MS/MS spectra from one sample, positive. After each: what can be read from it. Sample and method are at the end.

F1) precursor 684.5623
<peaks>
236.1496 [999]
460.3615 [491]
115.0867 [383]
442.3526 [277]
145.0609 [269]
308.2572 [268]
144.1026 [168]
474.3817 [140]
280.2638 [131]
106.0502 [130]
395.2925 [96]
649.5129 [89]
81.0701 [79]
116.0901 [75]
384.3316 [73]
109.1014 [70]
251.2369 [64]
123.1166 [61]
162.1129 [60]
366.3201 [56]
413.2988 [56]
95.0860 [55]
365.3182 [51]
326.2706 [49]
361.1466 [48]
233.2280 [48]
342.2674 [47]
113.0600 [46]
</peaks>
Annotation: Low-mass fragments fit 162.1129 C7H16NO3+, 145.0609 C5H9N2O3+, 144.1026 C7H14NO2+, 123.1166 C9H15+, 115.0867 C5H11N2O+, 109.1014 C8H13+, 106.0502 C3H8NO3+, 95.0860 C7H11+, 81.0701 C6H9+. No confident formula. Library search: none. It comes off at 690 s.

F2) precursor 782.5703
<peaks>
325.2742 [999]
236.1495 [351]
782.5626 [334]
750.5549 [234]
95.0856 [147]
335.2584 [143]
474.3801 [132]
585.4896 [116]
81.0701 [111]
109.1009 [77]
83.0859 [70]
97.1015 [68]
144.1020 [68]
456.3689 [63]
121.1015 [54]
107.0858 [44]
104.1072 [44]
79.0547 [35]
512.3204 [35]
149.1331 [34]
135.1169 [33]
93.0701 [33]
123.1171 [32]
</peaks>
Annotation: Ion formula probably C44H81NO8P+. Likely class: Glycerophospholipids. It comes off at 691 s.
Structure candidates for C44H80NO8P [M+H]+, most likely first: CCCCCC=CCC=CCC=CCCCCCCCCC(=O)NCCOP(=O)(O)OCC(O)COC(=O)CCCCCCCC=CCCCCCCC, p=0.05; none of these, p=0.95
Fragment ions: 81.0701: C6H9+; 83.0859: C6H11+; 95.0856: C7H11+; 97.1015: C7H13+; 104.1072: C5H14NO+; 107.0858: C8H11+; 109.1009: C8H13+; 121.1015: C9H13+; 144.1020: C7H14NO2+; 236.1495: C10H22NO5+; 325.2742: C20H37O3+; 335.2584: C21H35O3+; 456.3689: C26H50NO5+; 585.4896: C38H65O4+ (loss of C6H16NO4P); 782.5626: precursor

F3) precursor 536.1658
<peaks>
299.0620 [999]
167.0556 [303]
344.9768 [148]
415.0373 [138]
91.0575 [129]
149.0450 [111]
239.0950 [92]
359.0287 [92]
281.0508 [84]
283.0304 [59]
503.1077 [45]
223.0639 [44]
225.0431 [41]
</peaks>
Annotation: Likely siloxane background ion. It comes off at 694 s.

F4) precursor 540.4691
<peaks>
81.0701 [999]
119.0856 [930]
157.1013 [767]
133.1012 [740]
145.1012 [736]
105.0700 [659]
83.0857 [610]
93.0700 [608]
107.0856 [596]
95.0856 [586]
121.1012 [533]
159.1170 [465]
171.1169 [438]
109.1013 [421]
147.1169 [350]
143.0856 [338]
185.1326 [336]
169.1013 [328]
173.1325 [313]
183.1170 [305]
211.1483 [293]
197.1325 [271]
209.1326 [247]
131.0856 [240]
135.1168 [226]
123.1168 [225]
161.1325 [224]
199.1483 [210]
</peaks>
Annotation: Low-mass fragments fit 173.1325 C13H17+, 171.1169 C13H15+, 169.1013 C13H13+, 161.1325 C12H17+, 159.1170 C12H15+, 157.1013 C12H13+, 147.1169 C11H15+, 145.1012 C11H13+, 143.0856 C11H11+, 135.1168 C10H15+, 133.1012 C10H13+, 131.0856 C10H11+, 123.1168 C9H15+, 121.1012 C9H13+, 119.0856 C9H11+, 109.1013 C8H13+, 107.0856 C8H11+, 105.0700 C8H9+, 95.0856 C7H11+, 93.0700 C7H9+, 83.0857 C6H11+, 81.0701 C6H9+. No confident formula. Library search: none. It comes off at 695 s.

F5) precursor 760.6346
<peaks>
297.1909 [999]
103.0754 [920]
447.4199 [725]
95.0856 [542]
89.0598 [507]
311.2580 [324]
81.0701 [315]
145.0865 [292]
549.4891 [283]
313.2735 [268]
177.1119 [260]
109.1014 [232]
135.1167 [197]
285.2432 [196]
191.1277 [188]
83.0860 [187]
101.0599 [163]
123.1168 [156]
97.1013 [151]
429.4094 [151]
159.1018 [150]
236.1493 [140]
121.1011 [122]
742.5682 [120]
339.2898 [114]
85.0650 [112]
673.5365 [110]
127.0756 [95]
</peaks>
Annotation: Ion formula probably C43H86NO9+. It comes off at 696 s.
Fragment ions: 81.0701: C6H9+; 83.0860: C6H11+; 85.0650: C5H9O+; 95.0856: C7H11+; 97.1013: C7H13+; 101.0599: C5H9O2+; 103.0754: C5H11O2+; 109.1014: C8H13+; 121.1011: C9H13+; 123.1168: C9H15+; 127.0756: C7H11O2+; 135.1167: C10H15+; 145.0865: C7H13O3+; 159.1018: C8H15O3+; 191.1277: C9H19O4+; 236.1493: C10H22NO5+; 285.2432: C17H33O3+; 297.1909: C13H29O7+; 311.2580: C19H35O3+; 313.2735: C19H37O3+; 339.2898: C21H39O3+

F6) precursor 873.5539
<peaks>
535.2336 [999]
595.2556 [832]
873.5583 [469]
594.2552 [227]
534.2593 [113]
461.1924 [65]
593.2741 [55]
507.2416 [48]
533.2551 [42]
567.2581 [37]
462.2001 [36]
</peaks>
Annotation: C54H73N4O6+; most likely C54H72N4O6 as [M+H]+. No structure assigned. Likely class: Tetrapyrroles and derivatives. It comes off at 696 s.
Structure candidates for C54H72N4O6 [M+H]+, most likely first: CCC1=C(C)c2cc3[nH]c(cc4nc(c5c6[nH]c(cc1n2)c(C)c6C(=O)C5C(=O)OC)C(CCC(=O)OCC=C(C)CCCC(C)CCCC(C)CCCC(C)C)C4C)c(C)c3C=O, p=0.30; C=CC1=C(C)C2=NC1=CC1=NC(=CC3=C(C)C4=C(O)C(O)(C(=O)OC)C(=C5NC(=C2)CC5CCC(=O)OCC=C(C)CCCC(C)CCCC(C)CCCC(C)C)C4=N3)C(CC)=C1C, p=0.05; none of these, p=0.65
Fragment ions: 461.1924: C35H25O+; 533.2551: C33H33N4O3+; 534.2593: C30H36N3O6+; 535.2336: C32H31N4O4+; 593.2741: C35H37N4O5+; 595.2556: C34H35N4O6+; 873.5583: precursor

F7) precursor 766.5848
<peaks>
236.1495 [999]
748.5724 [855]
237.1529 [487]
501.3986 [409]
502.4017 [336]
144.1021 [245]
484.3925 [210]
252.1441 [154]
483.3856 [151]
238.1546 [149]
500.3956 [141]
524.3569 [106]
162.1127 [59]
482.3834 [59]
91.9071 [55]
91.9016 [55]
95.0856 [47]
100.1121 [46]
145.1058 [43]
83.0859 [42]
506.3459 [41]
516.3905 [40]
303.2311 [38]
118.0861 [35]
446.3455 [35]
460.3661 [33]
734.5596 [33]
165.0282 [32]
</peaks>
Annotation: Precursor loses H2O to 748.5724. Low-mass fragments fit 162.1127 C7H16NO3+, 144.1021 C7H14NO2+. No confident formula. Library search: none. It comes off at 696 s.

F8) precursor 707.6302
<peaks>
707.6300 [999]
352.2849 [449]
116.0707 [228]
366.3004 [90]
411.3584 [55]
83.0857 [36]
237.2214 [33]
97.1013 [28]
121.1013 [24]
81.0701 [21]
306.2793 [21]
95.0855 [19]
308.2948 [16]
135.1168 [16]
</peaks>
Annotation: Candidate ion formulas, none certain: C43H83N2O5+ 0.63. If C43H83N2O5+: assigned ions: 411.3584 C24H47N2O3+, 366.3004 C22H40NO3+, 352.2849 C21H38NO3+, 306.2793 C20H36NO+, 237.2214 C16H29O+, 121.1013 C9H13+, 116.0707 C5H10NO2+, 97.1013 C7H13+, 95.0855 C7H11+, 83.0857 C6H11+, 81.0701 C6H9+. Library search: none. It comes off at 700 s.

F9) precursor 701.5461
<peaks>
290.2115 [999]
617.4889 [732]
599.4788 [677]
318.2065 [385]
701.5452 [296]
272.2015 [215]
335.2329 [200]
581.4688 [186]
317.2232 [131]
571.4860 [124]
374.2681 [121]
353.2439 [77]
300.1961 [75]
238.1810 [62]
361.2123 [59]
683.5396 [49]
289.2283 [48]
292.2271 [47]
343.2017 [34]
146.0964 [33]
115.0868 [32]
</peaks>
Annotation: Candidate ion formulas, none certain: C42H73N2O6+ 0.61. If C42H73N2O6+: fragment formulas: 683.5396 C42H71N2O5+, 617.4889 C37H65N2O5+, 599.4788 C37H63N2O4+, 581.4688 C37H61N2O3+, 374.2681 C23H36NO3+, 361.2123 C20H29N2O4+, 353.2439 C19H33N2O4+, 335.2329 C19H31N2O3+, 318.2065 C19H28NO3+, 317.2232 C19H29N2O2+, 300.1961 C19H26NO2+, 292.2271 C18H30NO2+, 290.2115 C18H28NO2+, 289.2283 C18H29N2O+, 272.2015 C18H26NO+, 238.1810 C14H24NO2+. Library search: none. It comes off at 701 s.

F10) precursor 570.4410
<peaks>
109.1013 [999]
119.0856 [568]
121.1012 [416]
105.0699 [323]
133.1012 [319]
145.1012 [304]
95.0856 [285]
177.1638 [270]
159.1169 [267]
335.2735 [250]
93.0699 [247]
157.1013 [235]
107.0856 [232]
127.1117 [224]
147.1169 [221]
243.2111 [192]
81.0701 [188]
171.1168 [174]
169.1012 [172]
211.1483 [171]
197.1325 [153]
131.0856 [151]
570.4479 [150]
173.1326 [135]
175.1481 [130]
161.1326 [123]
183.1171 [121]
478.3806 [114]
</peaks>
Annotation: Low-mass fragments fit 173.1326 C13H17+, 171.1168 C13H15+, 169.1012 C13H13+, 161.1326 C12H17+, 159.1169 C12H15+, 157.1013 C12H13+, 147.1169 C11H15+, 145.1012 C11H13+, 133.1012 C10H13+, 131.0856 C10H11+, 127.1117 C8H15O+, 121.1012 C9H13+, 119.0856 C9H11+, 109.1013 C8H13+, 107.0856 C8H11+, 105.0699 C8H9+, 95.0856 C7H11+, 93.0699 C7H9+, 81.0701 C6H9+. No confident formula. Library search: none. It comes off at 703 s.

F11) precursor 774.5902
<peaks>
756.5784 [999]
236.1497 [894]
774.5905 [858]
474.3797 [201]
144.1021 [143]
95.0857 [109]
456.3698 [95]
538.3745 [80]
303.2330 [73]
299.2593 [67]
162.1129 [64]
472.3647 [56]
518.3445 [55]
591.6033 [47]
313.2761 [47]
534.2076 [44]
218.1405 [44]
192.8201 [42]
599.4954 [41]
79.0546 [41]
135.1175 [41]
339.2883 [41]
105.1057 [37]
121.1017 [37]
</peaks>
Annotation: Precursor loses H2O to 756.5784. Low-mass fragments fit 162.1129 C7H16NO3+, 144.1021 C7H14NO2+, 95.0857 C7H11+. No confident formula. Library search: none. It comes off at 705 s.

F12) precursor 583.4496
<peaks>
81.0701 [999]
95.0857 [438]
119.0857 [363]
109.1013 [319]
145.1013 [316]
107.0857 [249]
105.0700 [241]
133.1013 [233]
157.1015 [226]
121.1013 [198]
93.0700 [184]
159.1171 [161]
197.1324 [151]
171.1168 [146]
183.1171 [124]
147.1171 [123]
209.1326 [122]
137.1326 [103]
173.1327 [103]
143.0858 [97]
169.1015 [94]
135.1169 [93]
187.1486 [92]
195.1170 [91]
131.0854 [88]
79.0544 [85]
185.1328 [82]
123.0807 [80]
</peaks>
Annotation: Low-mass fragments fit 173.1327 C13H17+, 171.1168 C13H15+, 169.1015 C13H13+, 159.1171 C12H15+, 157.1015 C12H13+, 147.1171 C11H15+, 145.1013 C11H13+, 143.0858 C11H11+, 137.1326 C10H17+, 135.1169 C10H15+, 133.1013 C10H13+, 131.0854 C10H11+, 123.0807 C8H11O+, 121.1013 C9H13+, 119.0857 C9H11+, 109.1013 C8H13+, 107.0857 C8H11+, 105.0700 C8H9+, 95.0857 C7H11+, 93.0700 C7H9+, 81.0701 C6H9+, 79.0544 C6H7+. Candidate ion formulas, none certain: C41H59O2+ 0.40; C34H64O5P+ 0.16; C36H59N2O4+ 0.08. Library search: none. It comes off at 707 s.

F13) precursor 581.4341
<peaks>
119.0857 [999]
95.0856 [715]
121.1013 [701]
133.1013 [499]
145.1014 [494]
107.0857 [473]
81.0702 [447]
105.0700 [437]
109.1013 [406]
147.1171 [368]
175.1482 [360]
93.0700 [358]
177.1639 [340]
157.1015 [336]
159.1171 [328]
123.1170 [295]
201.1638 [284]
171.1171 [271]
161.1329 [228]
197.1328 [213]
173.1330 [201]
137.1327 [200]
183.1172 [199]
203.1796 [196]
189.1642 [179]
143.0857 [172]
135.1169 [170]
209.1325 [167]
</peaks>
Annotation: C41H57O2+; most likely C41H56O2 as [M+H]+. No structure assigned. It comes off at 709 s.
Fragment ions: 81.0702: C6H9+; 93.0700: C7H9+; 95.0856: C7H11+; 105.0700: C8H9+; 107.0857: C8H11+; 109.1013: C8H13+; 119.0857: C9H11+; 121.1013: C9H13+; 123.1170: C9H15+; 133.1013: C10H13+; 135.1169: C10H15+; 137.1327: C10H17+; 143.0857: C11H11+; 145.1014: C11H13+; 147.1171: C11H15+; 157.1015: C12H13+; 159.1171: C12H15+; 161.1329: C12H17+; 171.1171: C13H15+; 173.1330: C13H17+; 175.1482: C13H19+; 177.1639: C13H21+; 183.1172: C14H15+; 189.1642: C14H21+; 197.1328: C15H17+; 201.1638: C15H21+; 203.1796: C15H23+; 209.1325: C16H17+

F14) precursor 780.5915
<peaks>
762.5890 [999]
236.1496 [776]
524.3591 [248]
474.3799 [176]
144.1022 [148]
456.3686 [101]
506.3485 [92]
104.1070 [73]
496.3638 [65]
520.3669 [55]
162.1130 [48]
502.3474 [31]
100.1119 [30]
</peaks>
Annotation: Low-mass fragments fit 144.1022 C7H14NO2+, 104.1070 C5H14NO+. No confident formula. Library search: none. It comes off at 720 s.

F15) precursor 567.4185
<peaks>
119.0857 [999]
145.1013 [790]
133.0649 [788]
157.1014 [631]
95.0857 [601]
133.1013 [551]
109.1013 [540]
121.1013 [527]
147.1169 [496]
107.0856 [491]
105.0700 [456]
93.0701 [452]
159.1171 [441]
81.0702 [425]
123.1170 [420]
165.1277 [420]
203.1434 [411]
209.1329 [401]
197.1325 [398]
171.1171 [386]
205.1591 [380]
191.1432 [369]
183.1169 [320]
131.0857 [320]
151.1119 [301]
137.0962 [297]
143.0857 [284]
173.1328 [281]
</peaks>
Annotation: Tentatively 4'-hydroxyechinenone, CC(C=CC=C(C)C=CC1=C(C)C(=O)CCC1(C)C)=CC=CC=C(C)C=CC=C(C)C=CC1=C(C)C(O)CCC1(C)C or a related isomer (C40H54O2, [M+H]+). It comes off at 725 s.
Structure candidates for C40H54O2 [M+H]+, most likely first: 3'-Hydroxyechinenone, CC(C=CC=C(C)C=CC1=C(C)CC(O)CC1(C)C)=CC=CC=C(C)C=CC=C(C)C=CC1=C(C)C(=O)CCC1(C)C, p=0.17; 4'-hydroxyechinenone, CC(C=CC=C(C)C=CC1=C(C)C(=O)CCC1(C)C)=CC=CC=C(C)C=CC=C(C)C=CC1=C(C)C(O)CCC1(C)C, p=0.10; CC(C=CC=C(C)C=CC1=C(C)C(=O)CCC1(C)C)=CC=CC=C(C)C=CC=C(C)C=CC1=C(C)CCC(O)C1(C)C, p=0.04; none of these, p=0.69
Fragment ions: 81.0702: C6H9+; 93.0701: C7H9+; 95.0857: C7H11+; 105.0700: C8H9+; 107.0856: C8H11+; 109.1013: C8H13+; 119.0857: C9H11+; 121.1013: C9H13+; 123.1170: C9H15+; 131.0857: C10H11+; 133.0649: C9H9O+; 133.1013: C10H13+; 137.0962: C9H13O+; 143.0857: C11H11+; 145.1013: C11H13+; 147.1169: C11H15+; 151.1119: C10H15O+; 157.1014: C12H13+; 159.1171: C12H15+; 165.1277: C11H17O+; 171.1171: C13H15+; 173.1328: C13H17+; 183.1169: C14H15+; 191.1432: C13H19O+; 197.1325: C15H17+; 203.1434: C14H19O+; 205.1591: C14H21O+; 209.1329: C16H17+

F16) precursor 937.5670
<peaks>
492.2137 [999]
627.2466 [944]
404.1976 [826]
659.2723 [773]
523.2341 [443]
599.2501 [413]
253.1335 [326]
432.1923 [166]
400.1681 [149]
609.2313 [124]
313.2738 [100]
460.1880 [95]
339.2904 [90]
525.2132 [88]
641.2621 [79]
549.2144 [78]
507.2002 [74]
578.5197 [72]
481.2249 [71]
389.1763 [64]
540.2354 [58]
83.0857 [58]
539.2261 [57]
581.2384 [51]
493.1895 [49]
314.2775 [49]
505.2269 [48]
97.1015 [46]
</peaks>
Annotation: Ion formula probably C55H77N4O9+. Another ion of the same compound would help confirm this. It comes off at 725 s.
Fragment ions: 83.0857: C6H11+; 97.1015: C7H13+; 253.1335: C16H17N2O+; 313.2738: C19H37O3+; 339.2904: C21H39O3+; 404.1976: C24H26N3O3+; 432.1923: C25H26N3O4+; 460.1880: C26H26N3O5+; 481.2249: C29H29N4O3+; 492.2137: C27H30N3O6+; 505.2269: C36H29N2O+; 540.2354: C28H34N3O8+; 581.2384: C33H33N4O6+; 599.2501: C33H35N4O7+; 627.2466: C34H35N4O8+; 641.2621: C35H37N4O8+; 659.2723: C35H39N4O9+

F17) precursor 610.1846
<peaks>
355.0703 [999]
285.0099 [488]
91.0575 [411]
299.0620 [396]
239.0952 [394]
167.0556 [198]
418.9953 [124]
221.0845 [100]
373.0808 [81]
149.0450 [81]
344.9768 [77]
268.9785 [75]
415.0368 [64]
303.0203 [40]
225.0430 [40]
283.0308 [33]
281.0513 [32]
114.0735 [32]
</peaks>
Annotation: Likely siloxane background ion. It comes off at 729 s.

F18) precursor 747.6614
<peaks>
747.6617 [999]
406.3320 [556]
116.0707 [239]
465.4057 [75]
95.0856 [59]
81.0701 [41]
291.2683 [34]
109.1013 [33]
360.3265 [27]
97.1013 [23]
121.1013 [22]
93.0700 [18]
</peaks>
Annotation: Low-mass fragments fit 116.0707 C5H10NO2+, 109.1013 C8H13+, 95.0856 C7H11+, 81.0701 C6H9+. Candidate ion formulas, none certain: C46H87N2O5+ 0.40. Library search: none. It comes off at 730 s.

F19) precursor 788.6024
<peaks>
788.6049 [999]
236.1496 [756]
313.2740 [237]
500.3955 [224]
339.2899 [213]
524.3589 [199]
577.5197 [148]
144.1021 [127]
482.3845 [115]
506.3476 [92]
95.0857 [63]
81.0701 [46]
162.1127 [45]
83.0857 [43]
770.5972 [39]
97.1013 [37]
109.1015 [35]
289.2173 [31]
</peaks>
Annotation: Low-mass fragments fit 162.1127 C7H16NO3+, 144.1021 C7H14NO2+, 95.0857 C7H11+, 83.0857 C6H11+, 81.0701 C6H9+. No confident formula. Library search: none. It comes off at 731 s.

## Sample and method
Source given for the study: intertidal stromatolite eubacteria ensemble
Acquired on: Q Exactive
Preparation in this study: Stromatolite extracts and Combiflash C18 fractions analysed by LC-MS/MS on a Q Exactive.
Setting: intertidal pool
Material: stromatolite
Flag: 7
Data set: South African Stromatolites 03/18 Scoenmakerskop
